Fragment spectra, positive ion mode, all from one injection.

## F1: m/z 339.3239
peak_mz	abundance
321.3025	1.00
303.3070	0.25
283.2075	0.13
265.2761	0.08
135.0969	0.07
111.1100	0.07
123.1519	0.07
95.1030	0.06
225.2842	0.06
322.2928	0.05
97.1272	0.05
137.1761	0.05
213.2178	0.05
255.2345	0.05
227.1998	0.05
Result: Ion formula C22H43O2+; adduct and structure open. This scan alone may not settle the call. Retention 2024 s.

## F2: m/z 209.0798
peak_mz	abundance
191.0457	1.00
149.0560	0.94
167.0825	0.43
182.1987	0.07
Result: Reads as siloxane background ion. This scan alone may not settle the call. (p = 0.93). Retention 2034 s.

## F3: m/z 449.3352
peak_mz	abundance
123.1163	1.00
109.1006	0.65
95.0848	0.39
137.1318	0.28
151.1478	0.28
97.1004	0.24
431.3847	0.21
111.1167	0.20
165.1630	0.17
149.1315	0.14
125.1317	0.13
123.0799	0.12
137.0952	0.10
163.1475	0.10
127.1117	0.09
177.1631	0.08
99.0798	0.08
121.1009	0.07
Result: Candidate ion formulas, none certain: C26H45N2O4+ (score 0.77, explains 95%). Top candidate: [M+H]+ of C26H44N2O4. Assuming C26H45N2O4+: fragment formulas: 177.1631 C13H21+, 165.1630 C12H21+, 163.1475 C12H19+, 151.1478 C11H19+, 149.1315 C11H17+, 137.1318 C10H17+, 137.0952 C9H13O+, 127.1117 C8H15O+, 125.1317 C9H17+, 123.1163 C9H15+, 123.0799 C8H11O+, 121.1009 C9H13+, 111.1167 C8H15+, 109.1006 C8H13+, 99.0798 C6H11O+, 97.1004 C7H13+, 95.0848 C7H11+. Retention 2043 s.

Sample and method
Sample origin: Homo sapiens
MS platform: LTQ Orbitrap Velos
Study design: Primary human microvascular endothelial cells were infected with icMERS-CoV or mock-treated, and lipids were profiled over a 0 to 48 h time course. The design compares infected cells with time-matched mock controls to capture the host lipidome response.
Sample metadata: time: 48 h; treatment: mock infection; material: primary human microvascular endothelial cells; method: lipidomics, positive mode, HSS T3 column, LTQ Orbitrap Velos; extract: MPLEx chloroform phase (lipids)
Data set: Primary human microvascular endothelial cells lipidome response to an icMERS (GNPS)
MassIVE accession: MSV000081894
